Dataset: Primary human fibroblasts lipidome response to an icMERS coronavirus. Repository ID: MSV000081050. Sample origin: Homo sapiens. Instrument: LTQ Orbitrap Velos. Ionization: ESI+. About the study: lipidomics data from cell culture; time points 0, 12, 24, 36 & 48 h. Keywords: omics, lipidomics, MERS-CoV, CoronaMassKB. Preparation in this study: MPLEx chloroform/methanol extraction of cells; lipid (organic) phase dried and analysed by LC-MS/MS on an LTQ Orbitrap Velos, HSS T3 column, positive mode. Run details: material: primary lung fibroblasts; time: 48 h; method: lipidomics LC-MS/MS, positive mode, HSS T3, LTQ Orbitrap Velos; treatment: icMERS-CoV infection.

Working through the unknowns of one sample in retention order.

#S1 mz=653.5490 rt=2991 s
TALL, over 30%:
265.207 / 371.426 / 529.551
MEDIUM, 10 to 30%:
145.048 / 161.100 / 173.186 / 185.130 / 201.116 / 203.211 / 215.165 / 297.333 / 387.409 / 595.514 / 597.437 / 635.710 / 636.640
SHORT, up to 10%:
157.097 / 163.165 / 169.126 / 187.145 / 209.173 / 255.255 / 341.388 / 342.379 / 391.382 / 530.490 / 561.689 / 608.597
Composition C43H73O4+; not identified further. This scan alone may not settle the call.

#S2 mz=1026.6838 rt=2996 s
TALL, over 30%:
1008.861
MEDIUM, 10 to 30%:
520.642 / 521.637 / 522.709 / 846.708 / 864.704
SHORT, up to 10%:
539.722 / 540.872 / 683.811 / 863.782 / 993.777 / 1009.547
Tentative composition C52H98NO18+. The selected precursor is its M+2 isotope peak.

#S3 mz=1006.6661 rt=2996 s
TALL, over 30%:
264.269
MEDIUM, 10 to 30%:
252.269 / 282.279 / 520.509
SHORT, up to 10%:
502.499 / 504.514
Tentatively iGb3Cer d18:1/16:0, CCCCCCCCCCCCCC=CC(O)C(COC1OC(CO)C(OC2OC(CO)C(O)C(OC3OC(CO)C(O)C(O)C3O)C2O)C(O)C1O)NC(=O)CCCCCCCCCCCCCCC or a related isomer (C52H97NO18, [M+H-H2O]+). Class: Sphingolipids.
Ranked candidates for C52H97NO18 [M+H-H2O]+: 24% CCCCCCCCCCCCCC=CC(O)C(COC1OC(CO)C(OC2OC(CO)C(OC3OC(CO)C(O)C(O)C3O)C(O)C2O)C(O)C1O)NC(=O)CCCCCCCCCCCCCCC | 6% iGb3Cer d18:1/16:0, CCCCCCCCCCCCCC=CC(O)C(COC1OC(CO)C(OC2OC(CO)C(O)C(OC3OC(CO)C(O)C(O)C3O)C2O)C(O)C1O)NC(=O)CCCCCCCCCCCCCCC | 4% CCCCCCCCCCCCCC=CC(O)C(COC1OC(COC2OC(COC3OC(CO)C(O)C(O)C3O)C(O)C(O)C2O)C(O)C(O)C1O)NC(=O)CCCCCCCCCCCCCCC | 66% something else
Peaks: 504.514 = C34H66NO+ | 502.499 = C34H64NO+ | 282.279 = C18H36NO+ | 264.269 = C18H34N+ | 252.269 = C17H34N+

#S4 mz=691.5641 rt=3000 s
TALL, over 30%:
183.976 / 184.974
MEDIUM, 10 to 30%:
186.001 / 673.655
Tentative composition C38H78N2O6P+. The selected precursor is its M+2 isotope peak.

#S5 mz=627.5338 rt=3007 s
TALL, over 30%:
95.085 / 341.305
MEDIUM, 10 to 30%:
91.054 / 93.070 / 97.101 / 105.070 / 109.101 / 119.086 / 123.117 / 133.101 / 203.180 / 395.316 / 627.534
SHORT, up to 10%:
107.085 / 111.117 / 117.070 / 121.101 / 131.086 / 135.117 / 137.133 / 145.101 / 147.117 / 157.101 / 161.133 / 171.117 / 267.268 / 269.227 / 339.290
Tentative composition C41H71O4+.
Peaks: 627.534 = precursor | 395.316 = C24H43O4+ | 341.305 = C21H41O3+ | 339.290 = C21H39O3+ | 269.227 = C20H29+ | 267.268 = C18H35O+ | 203.180 = C15H23+ | 171.117 = C13H15+ | 161.133 = C12H17+ | 157.101 = C12H13+ | 147.117 = C11H15+ | 145.101 = C11H13+ | 137.133 = C10H17+ | 135.117 = C10H15+ | 133.101 = C10H13+ | 131.086 = C10H11+ | 123.117 = C9H15+ | 121.101 = C9H13+ | 119.086 = C9H11+ | 117.070 = C9H9+ | 111.117 = C8H15+ | 109.101 = C8H13+ | 107.085 = C8H11+ | 105.070 = C8H9+ | 97.101 = C7H13+ | 95.085 = C7H11+ | 93.070 = C7H9+ | 91.054 = C7H7+

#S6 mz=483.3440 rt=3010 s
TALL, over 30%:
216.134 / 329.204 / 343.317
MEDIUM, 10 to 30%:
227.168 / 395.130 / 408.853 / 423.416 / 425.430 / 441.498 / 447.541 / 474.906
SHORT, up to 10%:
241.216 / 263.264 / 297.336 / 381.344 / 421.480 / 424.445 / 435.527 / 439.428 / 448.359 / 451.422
Tentative composition C29H48NaO4+. Another ion of the same compound would help confirm this.

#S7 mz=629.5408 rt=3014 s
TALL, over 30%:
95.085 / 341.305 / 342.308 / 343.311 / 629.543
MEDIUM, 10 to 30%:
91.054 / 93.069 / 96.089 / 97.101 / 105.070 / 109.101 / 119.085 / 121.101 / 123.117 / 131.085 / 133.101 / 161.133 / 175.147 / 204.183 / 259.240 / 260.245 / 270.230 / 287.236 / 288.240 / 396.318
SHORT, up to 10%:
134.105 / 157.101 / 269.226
Tentative composition C41H71O4+. The selected precursor is its M+2 isotope peak.

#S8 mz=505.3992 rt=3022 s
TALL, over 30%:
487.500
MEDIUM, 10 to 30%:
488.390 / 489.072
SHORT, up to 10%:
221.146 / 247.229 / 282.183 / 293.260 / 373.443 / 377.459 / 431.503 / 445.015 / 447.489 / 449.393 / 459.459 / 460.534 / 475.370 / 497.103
Tentative composition C30H53N2O4+. This scan alone may not settle the call.

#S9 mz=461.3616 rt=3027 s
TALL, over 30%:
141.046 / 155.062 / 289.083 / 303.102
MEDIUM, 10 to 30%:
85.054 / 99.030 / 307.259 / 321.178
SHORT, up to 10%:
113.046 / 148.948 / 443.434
Composition C29H49O4+; not identified further. This scan alone may not settle the call. Some main peaks are unassigned, so the spectrum may be mixed.

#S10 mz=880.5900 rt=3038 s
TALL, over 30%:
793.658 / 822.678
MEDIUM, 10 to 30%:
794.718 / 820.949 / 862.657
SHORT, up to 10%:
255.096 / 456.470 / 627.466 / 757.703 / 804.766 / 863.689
Tentative composition C45H87NO13P+. Some main peaks are unassigned, so the spectrum may be mixed.

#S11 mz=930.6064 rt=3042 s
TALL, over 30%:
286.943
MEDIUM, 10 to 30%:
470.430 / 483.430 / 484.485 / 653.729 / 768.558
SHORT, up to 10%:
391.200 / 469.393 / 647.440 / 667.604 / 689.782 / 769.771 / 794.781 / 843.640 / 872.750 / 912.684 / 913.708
Tentatively the lipid PI 40:5 (C49H85O13P, [M+NH4]+).
Peaks: 286.943 = C5H4O12P+

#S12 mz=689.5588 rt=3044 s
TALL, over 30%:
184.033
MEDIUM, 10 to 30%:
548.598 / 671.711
Composition C38H78N2O6P+; not identified further. This scan alone may not settle the call.

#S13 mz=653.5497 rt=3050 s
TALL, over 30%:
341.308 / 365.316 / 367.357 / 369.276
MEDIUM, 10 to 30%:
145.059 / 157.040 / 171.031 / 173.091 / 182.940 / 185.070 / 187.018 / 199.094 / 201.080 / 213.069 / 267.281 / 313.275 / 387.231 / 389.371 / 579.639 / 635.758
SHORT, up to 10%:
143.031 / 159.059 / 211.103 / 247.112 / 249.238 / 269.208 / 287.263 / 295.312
Composition C43H73O4+; not identified further. This scan alone may not settle the call.

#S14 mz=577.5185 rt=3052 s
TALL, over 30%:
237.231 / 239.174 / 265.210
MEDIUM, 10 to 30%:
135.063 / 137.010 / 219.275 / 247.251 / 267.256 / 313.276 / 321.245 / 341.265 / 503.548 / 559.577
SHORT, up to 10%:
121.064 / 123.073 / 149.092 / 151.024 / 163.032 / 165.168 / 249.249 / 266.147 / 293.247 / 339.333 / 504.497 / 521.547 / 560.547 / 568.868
Composition C37H69O4+; not identified further. This scan alone may not settle the call.

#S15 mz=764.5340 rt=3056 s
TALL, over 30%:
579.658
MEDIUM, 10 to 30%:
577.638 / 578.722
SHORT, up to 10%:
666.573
Tentative composition C40H77NO10P+. The selected precursor is its M+2 isotope peak.

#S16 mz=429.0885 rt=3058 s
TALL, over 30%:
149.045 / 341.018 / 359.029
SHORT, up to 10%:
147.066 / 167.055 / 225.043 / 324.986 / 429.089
Reads as siloxane background ion.

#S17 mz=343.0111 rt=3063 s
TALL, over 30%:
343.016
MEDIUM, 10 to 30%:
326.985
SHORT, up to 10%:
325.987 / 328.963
Reads as inorganic or metal-containing ion.

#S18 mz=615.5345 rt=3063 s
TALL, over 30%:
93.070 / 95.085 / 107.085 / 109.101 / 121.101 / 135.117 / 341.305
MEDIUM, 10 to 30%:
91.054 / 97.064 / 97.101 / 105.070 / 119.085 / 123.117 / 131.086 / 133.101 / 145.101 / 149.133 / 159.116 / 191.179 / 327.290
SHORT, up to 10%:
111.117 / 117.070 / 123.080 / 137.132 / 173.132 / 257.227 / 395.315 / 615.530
Tentative composition C40H71O4+.
Peaks: 615.530 = precursor | 395.315 = C24H43O4+ | 341.305 = C21H41O3+ | 327.290 = C20H39O3+ | 257.227 = C19H29+ | 191.179 = C14H23+ | 173.132 = C13H17+ | 159.116 = C12H15+ | 149.133 = C11H17+ | 145.101 = C11H13+ | 137.132 = C10H17+ | 135.117 = C10H15+ | 133.101 = C10H13+ | 131.086 = C10H11+ | 123.117 = C9H15+ | 123.080 = C8H11O+ | 121.101 = C9H13+ | 119.085 = C9H11+ | 117.070 = C9H9+ | 111.117 = C8H15+ | 109.101 = C8H13+ | 107.085 = C8H11+ | 105.070 = C8H9+ | 97.101 = C7H13+ | 97.064 = C6H9O+ | 95.085 = C7H11+ | 93.070 = C7H9+ | 91.054 = C7H7+

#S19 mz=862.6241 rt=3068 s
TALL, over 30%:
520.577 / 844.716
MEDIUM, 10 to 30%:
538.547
Composition C46H88NO13+; not identified further. This scan alone may not settle the call. Some main peaks are unassigned, so the spectrum may be mixed.
